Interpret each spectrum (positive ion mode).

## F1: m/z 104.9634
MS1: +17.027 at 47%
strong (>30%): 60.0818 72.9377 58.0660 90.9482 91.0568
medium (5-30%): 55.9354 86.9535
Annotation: Likely iron adduct ion: FeCH5O2+. Retention time: 7.1 min. CE 30.

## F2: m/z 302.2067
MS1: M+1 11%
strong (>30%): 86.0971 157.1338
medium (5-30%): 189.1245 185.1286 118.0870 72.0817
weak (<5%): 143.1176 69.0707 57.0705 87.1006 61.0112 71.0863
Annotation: Tentatively Ala-Ile-Val, CCC(C)C(NC(=O)C(C)N)C(=O)NC(C(=O)O)C(C)C or a related isomer (C14H27N3O4, [M+H]+). Retention time: 7.1 min. CE 30.
Candidates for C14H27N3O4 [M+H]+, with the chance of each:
- Ala-Ile-Val, CCC(C)C(NC(=O)C(C)N)C(=O)NC(C(=O)O)C(C)C, p=0.57
- Ala-Leu-Val, CC(C)CC(NC(=O)C(C)N)C(=O)NC(C(=O)O)C(C)C, p=0.06
- other, p=0.37
Assigned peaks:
- 72.0817 C4H10N+
- 86.0971 C5H12N+
- 118.0870 C5H12NO2+ (C9H16N2O2 lost)
- 143.1176 C7H15N2O+ (C7H13NO3 lost)
- 157.1338 C8H17N2O+ (C6H11NO3 lost)
- 185.1286 C9H17N2O2+ (C5H11NO2 lost)
- 189.1245 C8H17N2O3+ (C6H11NO lost)

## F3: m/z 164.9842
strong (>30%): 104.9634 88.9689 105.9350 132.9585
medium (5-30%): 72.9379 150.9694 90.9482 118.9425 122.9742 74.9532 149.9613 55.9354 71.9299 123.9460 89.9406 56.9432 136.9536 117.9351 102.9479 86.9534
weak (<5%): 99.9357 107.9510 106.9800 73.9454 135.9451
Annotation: Likely inorganic or metal-containing ion. Retention time: 7.2 min. CE 30.

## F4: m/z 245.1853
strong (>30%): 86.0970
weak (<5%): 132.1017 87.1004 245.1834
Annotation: Tentatively H-Leu-Ile-OH, CCC(C)C(NC(=O)C(N)CC(C)C)C(=O)O or a related isomer (C12H24N2O3, [M+H]+). Class: Carboxylic acids and derivatives. Retention time: 7.2 min. CE 30.
Candidates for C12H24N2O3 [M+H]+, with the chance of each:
- Isoleucylisoleucine, CCC(C)C(N)C(=O)NC(C(=O)O)C(C)CC, p=0.06
- Leucylleucine, CC(C)CC(N)C(=O)NC(CC(C)C)C(=O)O, p=0.05
- H-Leu-Ile-OH, CCC(C)C(NC(=O)C(N)CC(C)C)C(=O)O, p=0.05
- H-Ile-Leu-OH, CCC(C)C(N)C(=O)NC(CC(C)C)C(=O)O, p=0.04
- other, p=0.80
Assigned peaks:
- 86.0970 C5H12N+ (C7H13NO3 lost)
- 132.1017 C6H14NO2+ (C6H11NO lost)

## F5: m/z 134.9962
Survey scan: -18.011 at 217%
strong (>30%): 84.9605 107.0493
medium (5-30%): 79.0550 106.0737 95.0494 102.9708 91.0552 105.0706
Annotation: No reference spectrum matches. No confident formula. Retention time: 7.1 min. CE 30.

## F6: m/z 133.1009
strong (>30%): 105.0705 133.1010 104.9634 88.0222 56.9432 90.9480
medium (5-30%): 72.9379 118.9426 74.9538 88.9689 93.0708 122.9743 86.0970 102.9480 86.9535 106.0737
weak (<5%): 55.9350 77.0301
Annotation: Ion formula C10H13+; adduct and structure open. Much of the strong signal is not assigned to this ion. Retention time: 7.1 min. CE 30.

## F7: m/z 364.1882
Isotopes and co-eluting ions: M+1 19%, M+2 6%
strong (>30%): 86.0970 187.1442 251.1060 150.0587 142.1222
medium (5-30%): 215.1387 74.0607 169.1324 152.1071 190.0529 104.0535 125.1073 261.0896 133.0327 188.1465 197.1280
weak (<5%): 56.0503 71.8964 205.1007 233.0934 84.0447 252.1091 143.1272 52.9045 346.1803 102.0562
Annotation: Tentatively Thr-Ile-Met, CCC(C)C(NC(=O)C(N)C(C)O)C(=O)NC(CCSC)C(=O)O or a related isomer (C15H29N3O5S, [M+H]+). Class: Polypeptides. Retention time: 7.2 min. CE 30.
Assigned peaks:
- 56.0503 C3H6N+
- 74.0607 C3H8NO+
- 86.0970 C5H12N+
- 104.0535 C4H10NS+
- 125.1073 C7H13N2+
- 133.0327 C5H9O2S+
- 142.1222 C8H16NO+
- 150.0587 C5H12NO2S+
- 152.1071 C9H14NO+
- 187.1442 C9H19N2O2+ (C6H11NO3S lost)
- 205.1007 C8H17N2O2S+ (C7H13NO3 lost)
- 251.1060 C9H19N2O4S+ (C6H11NO lost)

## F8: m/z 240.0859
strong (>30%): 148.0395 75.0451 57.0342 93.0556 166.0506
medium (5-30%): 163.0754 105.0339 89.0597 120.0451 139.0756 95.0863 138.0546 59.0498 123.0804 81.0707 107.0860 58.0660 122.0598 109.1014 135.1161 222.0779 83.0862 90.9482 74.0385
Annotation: Likely formula C11H13NO5 ([M+H]+, ion C11H14NO5+). Retention time: 7.2 min. CE 30.
Assigned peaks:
- 57.0342 C3H5O+ (C8H9NO4 lost)
- 58.0660 C3H8N+ (C8H6O5 lost)
- 59.0498 C3H7O+ (C8H7NO4 lost)
- 75.0451 C3H7O2+ (C8H7NO3 lost)
- 81.0707 C6H9+ (C5H5NO5 lost)
- 83.0862 C6H11+ (C5H3NO5 lost)
- 89.0597 C4H9O2+ (C7H5NO3 lost)
- 93.0556 C3H9O3+ (C8H5NO2 lost)
- 95.0863 C7H11+ (C4H3NO5 lost)
- 105.0339 C7H5O+ (C4H9NO4 lost)
- 107.0860 C8H11+ (C3H3NO5 lost)
- 109.1014 C8H13+ (C3HNO5 lost)
- 120.0451 C7H6NO+ (C4H8O4 lost)
- 122.0598 C7H8NO+ (C4H6O4 lost)
- 123.0804 C8H11O+ (C3H3NO4 lost)
- 138.0546 C7H8NO2+ (C4H6O3 lost)
- 139.0756 C8H11O2+ (C3H3NO3 lost)
- 148.0395 C8H6NO2+ (C3H8O3 lost)
- 163.0754 C10H11O2+ (CH3NO3 lost)
- 166.0506 C8H8NO3+ (C3H6O2 lost)

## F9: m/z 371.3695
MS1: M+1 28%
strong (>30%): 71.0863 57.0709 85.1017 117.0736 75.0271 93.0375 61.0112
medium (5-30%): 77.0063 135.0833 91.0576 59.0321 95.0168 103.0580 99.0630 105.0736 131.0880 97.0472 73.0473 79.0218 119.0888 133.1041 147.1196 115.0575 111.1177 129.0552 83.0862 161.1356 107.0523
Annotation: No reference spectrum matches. No confident formula. By mass alone: 129.0552 C6H9O3+, 111.1177 C8H15+, 85.1017 C6H13+, 83.0862 C6H11+, 71.0863 C5H11+. Retention time: 7.0 min. CE 30.

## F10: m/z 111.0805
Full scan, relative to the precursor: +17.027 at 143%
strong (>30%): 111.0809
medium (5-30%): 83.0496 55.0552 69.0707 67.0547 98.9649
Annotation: Best ion formula, uncertain: C7H11O+. Retention time: 7.1 min. CE 30.
Candidates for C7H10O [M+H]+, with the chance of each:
- 2-[(E)-prop-1-enyl]cyclopropane-1-carbaldehyde, CC=CC1CC1C=O, p=0.07
- 3-(2-methylcyclopropyl)prop-2-enal, CC1CC1C=CC=O, p=0.06
- 3-methyl-2,5-dihydrooxepine, CC1=CCC=COC1, p=0.04
- other, p=0.83
Assigned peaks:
- 55.0552 C4H7+ (C3H4O lost)
- 67.0547 C5H7+ (C2H4O lost)
- 69.0707 C5H9+ (C2H2O lost)
- 83.0496 C5H7O+ (C2H4 lost)
- 111.0809 precursor

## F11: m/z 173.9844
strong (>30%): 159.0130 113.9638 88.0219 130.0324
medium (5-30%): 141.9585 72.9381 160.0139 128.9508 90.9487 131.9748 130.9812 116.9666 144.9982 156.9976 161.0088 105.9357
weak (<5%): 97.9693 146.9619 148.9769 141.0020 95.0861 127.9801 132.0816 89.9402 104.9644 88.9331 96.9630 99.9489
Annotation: Likely inorganic or metal-containing ion. Retention time: 7.0 min. CE 30.

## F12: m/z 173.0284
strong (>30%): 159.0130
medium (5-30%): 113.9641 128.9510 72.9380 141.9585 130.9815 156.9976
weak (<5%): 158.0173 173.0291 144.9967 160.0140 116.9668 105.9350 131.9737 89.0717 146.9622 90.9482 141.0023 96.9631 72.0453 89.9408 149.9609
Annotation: Likely inorganic or metal-containing ion. Retention time: 7.0 min. CE 30.

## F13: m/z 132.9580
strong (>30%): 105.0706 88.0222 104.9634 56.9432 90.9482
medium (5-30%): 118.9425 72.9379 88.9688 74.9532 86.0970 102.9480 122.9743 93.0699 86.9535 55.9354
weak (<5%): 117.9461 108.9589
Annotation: Likely inorganic or metal-containing ion. A better scan would help confirm this. The spectrum may be mixed. Retention time: 7.1 min. CE 30.

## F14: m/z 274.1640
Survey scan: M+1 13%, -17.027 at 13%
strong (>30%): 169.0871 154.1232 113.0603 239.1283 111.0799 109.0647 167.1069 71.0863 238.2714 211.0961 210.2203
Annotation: Best ion formula, uncertain: C13H24NO5+. Retention time: 7.1 min. CE 30.
Assigned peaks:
- 71.0863 C5H11+
- 109.0647 C7H9O+ (C6H15NO4 lost)
- 111.0799 C7H11O+ (C6H13NO4 lost)
- 113.0603 C6H9O2+ (C7H15NO3 lost)
- 154.1232 C9H16NO+ (C4H8O4 lost)
- 167.1069 C10H15O2+ (C3H9NO3 lost)
- 169.0871 C9H13O3+ (C4H11NO2 lost)
- 239.1283 C13H19O4+ (H2O + NH3 lost)

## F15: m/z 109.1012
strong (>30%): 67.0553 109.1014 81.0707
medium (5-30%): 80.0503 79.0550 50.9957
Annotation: Likely formula C8H14O ([M+H-H2O]+, ion C8H13+). A better scan would help confirm this. Retention time: 7.2 min. CE 30.
Assigned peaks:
- 67.0553 C5H7+ (C3H6 lost)
- 79.0550 C6H7+ (C2H6 lost)
- 81.0707 C6H9+ (C2H4 lost)
- 109.1014 precursor

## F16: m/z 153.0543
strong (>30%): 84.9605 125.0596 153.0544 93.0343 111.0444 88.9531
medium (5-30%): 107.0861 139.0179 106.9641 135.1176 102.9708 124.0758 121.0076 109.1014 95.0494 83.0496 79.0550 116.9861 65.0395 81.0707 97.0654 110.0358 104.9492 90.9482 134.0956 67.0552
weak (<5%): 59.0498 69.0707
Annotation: Ion formula C8H9O3+; adduct and structure open. Retention time: 7.2 min. CE 30.

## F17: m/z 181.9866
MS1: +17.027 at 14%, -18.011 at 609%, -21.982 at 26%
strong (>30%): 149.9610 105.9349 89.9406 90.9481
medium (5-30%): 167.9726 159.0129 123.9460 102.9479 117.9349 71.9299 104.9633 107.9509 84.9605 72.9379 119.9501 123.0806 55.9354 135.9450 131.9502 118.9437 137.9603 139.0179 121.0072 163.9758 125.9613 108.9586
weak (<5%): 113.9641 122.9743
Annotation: Likely inorganic or metal-containing ion. Retention time: 7.1 min. CE 30.

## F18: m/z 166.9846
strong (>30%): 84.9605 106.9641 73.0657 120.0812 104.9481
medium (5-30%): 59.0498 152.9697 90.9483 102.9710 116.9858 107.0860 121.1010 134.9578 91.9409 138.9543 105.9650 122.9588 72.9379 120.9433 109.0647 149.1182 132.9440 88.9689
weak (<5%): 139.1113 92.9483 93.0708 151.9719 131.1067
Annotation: Likely inorganic or metal-containing ion. Retention time: 7.0 min. CE 30.

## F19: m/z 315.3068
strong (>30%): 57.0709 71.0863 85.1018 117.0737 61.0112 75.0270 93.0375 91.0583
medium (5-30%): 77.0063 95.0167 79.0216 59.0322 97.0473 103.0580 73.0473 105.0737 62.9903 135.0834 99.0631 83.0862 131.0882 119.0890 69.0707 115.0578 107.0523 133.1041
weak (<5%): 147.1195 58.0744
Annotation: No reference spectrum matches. No confident formula. By mass alone: 85.1018 C6H13+, 83.0862 C6H11+, 71.0863 C5H11+. Retention time: 7.0 min. CE 30.

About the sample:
Source: Homo sapiens
Instrument: Agilent 6545 QTOF
Genotype: KDM2B knockdown (shKDM2B)
Extract: 80% methanol
Strain: MDA-MB-231
Material: breast cancer cells
This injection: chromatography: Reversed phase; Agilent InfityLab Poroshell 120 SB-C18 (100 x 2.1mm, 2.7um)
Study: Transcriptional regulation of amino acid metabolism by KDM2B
